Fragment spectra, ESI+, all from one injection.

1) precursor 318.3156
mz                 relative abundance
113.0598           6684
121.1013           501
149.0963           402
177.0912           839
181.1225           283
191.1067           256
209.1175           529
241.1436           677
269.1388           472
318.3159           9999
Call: Low-mass fragments fit 121.1013 C9H13+, 113.0598 C6H9O2+. No formula scored well. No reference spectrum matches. Elutes at 9.5 min.

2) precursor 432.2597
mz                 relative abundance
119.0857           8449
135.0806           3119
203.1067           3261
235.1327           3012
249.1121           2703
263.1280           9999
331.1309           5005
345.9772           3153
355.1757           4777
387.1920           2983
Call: Fragments: 355.1757 C18H27O7+, 119.0857 C9H11+. Best ion formula, uncertain: C21H38NO8+. Elutes at 9.7 min.

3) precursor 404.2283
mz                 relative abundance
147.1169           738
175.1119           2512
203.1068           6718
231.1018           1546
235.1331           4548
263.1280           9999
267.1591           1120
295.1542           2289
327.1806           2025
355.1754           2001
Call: Fragments: 355.1754 C18H27O7+, 327.1806 C17H27O6+, 295.1542 C16H23O5+, 267.1591 C15H23O4+, 203.1068 C13H15O2+, 175.1119 C12H15O+. C19H34NO8+; most likely C19H30O8 as [M+NH4]+. No structure assigned. Elutes at 9.7 min.

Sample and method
Source given for the study: environmental samples
Acquired on: Q Exactive
Preparation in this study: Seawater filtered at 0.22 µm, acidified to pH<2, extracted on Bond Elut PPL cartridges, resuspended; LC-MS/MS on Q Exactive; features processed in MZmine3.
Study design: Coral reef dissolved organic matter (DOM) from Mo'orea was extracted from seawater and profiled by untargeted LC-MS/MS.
Setting: coral reef, Mo'orea
Material: seawater DOM (PPL extract)
Method: Q Exactive LC-MS/MS, PPL extract
Project: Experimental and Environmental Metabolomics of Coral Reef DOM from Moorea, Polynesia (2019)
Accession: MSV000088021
